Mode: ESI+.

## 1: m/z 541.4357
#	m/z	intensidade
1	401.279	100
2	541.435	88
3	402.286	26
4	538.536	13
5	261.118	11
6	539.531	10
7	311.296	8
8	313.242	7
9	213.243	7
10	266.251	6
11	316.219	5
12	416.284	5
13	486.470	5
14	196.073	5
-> Ion formula probably C30H63NaO4P+. This scan alone may not settle the call. Confidence 0.69. tR 665 s.

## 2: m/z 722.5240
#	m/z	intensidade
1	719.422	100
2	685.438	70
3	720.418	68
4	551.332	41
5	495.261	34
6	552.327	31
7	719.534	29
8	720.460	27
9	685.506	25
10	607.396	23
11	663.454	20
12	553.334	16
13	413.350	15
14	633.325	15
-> Ion formula probably C45H73NO4P+. This ion alone may not settle the call. Much of the strong signal is not assigned to this ion. tR 685 s.

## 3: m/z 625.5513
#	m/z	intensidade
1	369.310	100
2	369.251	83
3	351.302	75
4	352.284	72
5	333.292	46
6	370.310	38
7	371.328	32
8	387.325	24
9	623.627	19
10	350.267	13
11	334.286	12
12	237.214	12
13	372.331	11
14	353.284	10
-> C37H73N2O5+; most likely C37H72N2O5 as [M+H]+. No structure assigned. Class: Carboxylic acids and derivatives. Confidence 0.77. tR 661 s.
Structure candidates for C37H72N2O5 [M+H]+, most likely first: CCCCCCCCCCCCCCCC(=O)OC(CCCCCCCCCCCCC)CC(=O)NC(CCCN)C(=O)O 0.29; CCCCCCCCCCCCCCCC(=O)OC(CCCCCCCC)CCCCCCC(=O)NC(CCCN)C(=O)O 0.14; something else 0.57

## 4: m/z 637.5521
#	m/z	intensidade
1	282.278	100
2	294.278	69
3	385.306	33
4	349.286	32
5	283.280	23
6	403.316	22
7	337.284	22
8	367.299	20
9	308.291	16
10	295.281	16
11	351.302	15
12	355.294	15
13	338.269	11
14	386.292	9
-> Ion formula probably C38H73N2O5+. This scan alone may not settle the call. Confidence 0.67. tR 669 s.

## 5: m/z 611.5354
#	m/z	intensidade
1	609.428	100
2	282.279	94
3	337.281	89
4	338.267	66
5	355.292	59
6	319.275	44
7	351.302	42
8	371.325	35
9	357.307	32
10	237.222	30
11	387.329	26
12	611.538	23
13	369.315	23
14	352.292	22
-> Ion formula probably C36H71N2O5+. tR 666 s.

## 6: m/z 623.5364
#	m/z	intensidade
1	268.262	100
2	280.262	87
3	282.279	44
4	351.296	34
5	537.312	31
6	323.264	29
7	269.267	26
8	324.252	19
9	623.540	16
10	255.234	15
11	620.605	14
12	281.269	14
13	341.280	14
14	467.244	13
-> Composition C37H71N2O5+; not identified further. This scan alone may not settle the call. tR 644 s.

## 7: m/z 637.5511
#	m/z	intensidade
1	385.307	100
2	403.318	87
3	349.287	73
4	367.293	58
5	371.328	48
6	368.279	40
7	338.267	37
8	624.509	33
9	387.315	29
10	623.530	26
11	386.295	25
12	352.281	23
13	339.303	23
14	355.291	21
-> Ion formula probably C38H73N2O5+. This scan alone may not settle the call. tR 645 s.

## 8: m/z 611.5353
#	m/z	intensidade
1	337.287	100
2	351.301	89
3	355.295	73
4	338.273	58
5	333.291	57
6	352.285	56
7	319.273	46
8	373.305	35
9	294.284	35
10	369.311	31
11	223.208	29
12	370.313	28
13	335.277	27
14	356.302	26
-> Ion formula probably C36H71N2O5+. tR 633 s.

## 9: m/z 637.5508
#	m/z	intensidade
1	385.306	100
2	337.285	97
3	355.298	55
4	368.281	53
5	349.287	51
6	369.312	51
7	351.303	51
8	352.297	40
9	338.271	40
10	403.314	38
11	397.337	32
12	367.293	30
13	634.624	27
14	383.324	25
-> Ion formula probably C38H73N2O5+. Confidence 0.59. tR 687 s.

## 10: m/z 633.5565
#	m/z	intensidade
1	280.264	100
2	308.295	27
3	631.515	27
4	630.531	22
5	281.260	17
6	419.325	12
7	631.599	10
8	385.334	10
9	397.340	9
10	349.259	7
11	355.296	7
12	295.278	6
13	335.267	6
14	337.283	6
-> Tentative formulas, best first: C39H73N2O4+, score 0.67. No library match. tR 634 s.

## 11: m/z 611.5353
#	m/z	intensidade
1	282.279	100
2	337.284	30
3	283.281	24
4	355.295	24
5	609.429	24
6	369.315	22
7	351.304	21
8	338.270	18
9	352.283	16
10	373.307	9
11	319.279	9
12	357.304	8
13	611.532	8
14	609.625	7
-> A weak lead: Cer 36:3;O4, C36H67NO5, [M+NH4]+. Confidence 0.57. tR 663 s.

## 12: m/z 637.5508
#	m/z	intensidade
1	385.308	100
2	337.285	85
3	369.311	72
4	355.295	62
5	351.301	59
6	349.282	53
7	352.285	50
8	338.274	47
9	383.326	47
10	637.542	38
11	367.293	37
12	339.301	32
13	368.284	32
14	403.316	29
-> Ion formula probably C38H73N2O5+. This scan alone may not settle the call. Confidence 0.71. tR 686 s.

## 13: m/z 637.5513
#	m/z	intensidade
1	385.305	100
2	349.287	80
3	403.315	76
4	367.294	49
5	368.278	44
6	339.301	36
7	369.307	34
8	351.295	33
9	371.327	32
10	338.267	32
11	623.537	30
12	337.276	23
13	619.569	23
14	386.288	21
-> Ion formula probably C38H73N2O5+. Confidence 0.56. tR 646 s.

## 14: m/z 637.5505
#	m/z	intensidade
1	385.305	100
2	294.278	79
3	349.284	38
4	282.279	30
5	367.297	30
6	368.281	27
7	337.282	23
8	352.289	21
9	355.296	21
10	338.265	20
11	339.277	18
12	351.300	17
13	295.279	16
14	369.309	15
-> Ion formula probably C38H73N2O5+. This scan alone may not settle the call. Confidence 0.71. tR 672 s.

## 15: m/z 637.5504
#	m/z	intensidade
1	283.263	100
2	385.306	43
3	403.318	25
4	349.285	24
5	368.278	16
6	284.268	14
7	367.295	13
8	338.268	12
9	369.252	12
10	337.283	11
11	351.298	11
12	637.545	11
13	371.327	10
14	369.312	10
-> Ion formula probably C38H73N2O5+. This scan alone may not settle the call. Confidence 0.71. tR 655 s.

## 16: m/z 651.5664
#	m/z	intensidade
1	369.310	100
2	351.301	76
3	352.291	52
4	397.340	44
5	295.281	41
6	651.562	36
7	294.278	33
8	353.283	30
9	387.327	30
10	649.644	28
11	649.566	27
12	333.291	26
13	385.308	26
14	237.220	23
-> Ion formula probably C39H75N2O5+. Confidence 0.54. tR 660 s.

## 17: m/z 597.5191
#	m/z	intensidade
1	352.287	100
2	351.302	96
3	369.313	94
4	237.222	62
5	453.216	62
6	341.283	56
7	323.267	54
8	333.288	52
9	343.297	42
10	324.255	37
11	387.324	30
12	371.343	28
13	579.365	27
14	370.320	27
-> Ion formula probably C35H69N2O5+. tR 630 s.

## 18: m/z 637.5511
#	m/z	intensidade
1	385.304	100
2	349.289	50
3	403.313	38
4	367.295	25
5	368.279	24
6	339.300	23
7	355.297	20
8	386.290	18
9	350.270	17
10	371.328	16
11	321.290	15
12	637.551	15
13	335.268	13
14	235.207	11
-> Ion formula probably C38H73N2O5+. Confidence 0.72. tR 636 s.

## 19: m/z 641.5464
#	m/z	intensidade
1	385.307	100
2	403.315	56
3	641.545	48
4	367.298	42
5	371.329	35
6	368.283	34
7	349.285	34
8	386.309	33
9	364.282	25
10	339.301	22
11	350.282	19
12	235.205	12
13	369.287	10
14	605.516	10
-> C37H73N2O6+; most likely C37H72N2O6 as [M+H]+. No structure assigned. Confidence 0.85. tR 682 s.

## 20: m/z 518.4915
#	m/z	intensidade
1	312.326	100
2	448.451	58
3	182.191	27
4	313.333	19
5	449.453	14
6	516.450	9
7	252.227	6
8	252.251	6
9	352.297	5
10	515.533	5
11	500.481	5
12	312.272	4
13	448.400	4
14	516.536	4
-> Ion formula probably C34H64NO2+. This scan alone may not settle the call. Confidence 0.78. tR 643 s.

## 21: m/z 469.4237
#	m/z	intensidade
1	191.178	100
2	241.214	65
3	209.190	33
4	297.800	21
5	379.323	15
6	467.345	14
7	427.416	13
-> Ion formula probably C29H57O4+. Confidence 0.65. tR 678 s.
Structure candidates for C29H56O4 [M+H]+, most likely first: 14-pentadecanoyloxytetradecanoic acid, CCCCCCCCCCCCCCC(=O)OCCCCCCCCCCCCCC(=O)O 0.10; 3-tetradecanoyloxypentadecanoic acid, CCCCCCCCCCCCCC(=O)OC(CCCCCCCCCCCC)CC(=O)O 0.04; something else 0.86

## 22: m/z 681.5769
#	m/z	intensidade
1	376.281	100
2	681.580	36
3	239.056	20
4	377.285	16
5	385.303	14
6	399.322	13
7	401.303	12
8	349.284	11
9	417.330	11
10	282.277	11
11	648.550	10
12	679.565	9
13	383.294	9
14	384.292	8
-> Ion formula probably C40H77N2O6+. This scan alone may not settle the call. Confidence 0.88. tR 665 s.
Structure candidates for C40H76N2O6 [M+H]+, most likely first: CCCCCCCCCCCCCC(CC(=O)NC(CCCN)C(=O)O)OC(=O)C(O)CCCCCCCCC1CC1CCCCCC 0.15; CCCCCCCCCCCCCC(CC(=O)NC(CCCN)C(=O)O)OC(=O)CC(O)CCCCCCCC1CC1CCCCCC 0.05; something else 0.80

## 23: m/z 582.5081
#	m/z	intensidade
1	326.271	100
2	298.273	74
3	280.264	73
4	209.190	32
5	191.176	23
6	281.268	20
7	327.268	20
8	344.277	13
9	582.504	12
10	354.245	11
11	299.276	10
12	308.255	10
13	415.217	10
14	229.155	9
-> Ion formula probably C35H68NO5+. tR 649 s.

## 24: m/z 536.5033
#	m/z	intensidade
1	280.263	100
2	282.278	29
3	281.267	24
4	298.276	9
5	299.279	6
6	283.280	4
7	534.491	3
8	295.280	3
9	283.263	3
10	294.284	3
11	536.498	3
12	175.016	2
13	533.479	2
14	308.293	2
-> Probably Cer 34:2;O2, C34H65NO3, as [M+H]+. This scan alone may not settle the call. Confidence 0.70. tR 675 s.

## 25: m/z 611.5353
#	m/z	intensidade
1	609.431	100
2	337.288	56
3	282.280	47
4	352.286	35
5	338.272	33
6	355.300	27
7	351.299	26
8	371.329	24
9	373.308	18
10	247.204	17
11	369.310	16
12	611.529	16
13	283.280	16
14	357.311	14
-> Ion formula probably C36H71N2O5+. This scan alone may not settle the call. tR 666 s.

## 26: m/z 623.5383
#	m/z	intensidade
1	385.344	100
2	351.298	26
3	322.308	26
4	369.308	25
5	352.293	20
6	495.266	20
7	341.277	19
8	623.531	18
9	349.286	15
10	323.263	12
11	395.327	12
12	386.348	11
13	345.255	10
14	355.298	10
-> Ion formula probably C37H71N2O5+. This scan alone may not settle the call. tR 637 s.

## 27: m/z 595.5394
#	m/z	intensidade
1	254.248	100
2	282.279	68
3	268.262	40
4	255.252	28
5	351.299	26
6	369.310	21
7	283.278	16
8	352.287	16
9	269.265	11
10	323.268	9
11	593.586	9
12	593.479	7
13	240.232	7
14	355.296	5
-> A weak lead: Cer 36:3;O3, C36H67NO4, [M+NH4]+. This scan alone may not settle the call. Confidence 0.69. tR 642 s.

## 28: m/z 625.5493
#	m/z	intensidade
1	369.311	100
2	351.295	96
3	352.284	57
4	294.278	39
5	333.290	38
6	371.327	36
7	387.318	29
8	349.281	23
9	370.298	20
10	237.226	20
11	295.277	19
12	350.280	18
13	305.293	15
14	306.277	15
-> Ion formula probably C37H73N2O5+. Confidence 0.61. tR 656 s.
Structure candidates for C37H72N2O5 [M+H]+, most likely first: CCCCCCCCCCCCCCCC(=O)OC(CCCCCCCCCCCCC)CC(=O)NC(CCCN)C(=O)O 0.19; CCCCCCCCCCCCCCCC(=O)OC(CCCCCCCC)CCCCCCC(=O)NC(CCCN)C(=O)O 0.08; something else 0.73

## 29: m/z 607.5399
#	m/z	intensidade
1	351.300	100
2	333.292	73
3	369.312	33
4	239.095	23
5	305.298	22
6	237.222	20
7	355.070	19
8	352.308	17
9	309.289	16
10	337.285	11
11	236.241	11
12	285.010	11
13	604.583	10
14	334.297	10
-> Ion formula probably C37H71N2O4+. Confidence 0.72. tR 673 s.

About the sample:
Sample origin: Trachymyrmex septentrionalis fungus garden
Mass spectrometer: maXis
This injection: method: C18 reversed phase, ESI, maXis Q-TOF; material: fungus garden; extract: dichloromethane/methanol
Dataset: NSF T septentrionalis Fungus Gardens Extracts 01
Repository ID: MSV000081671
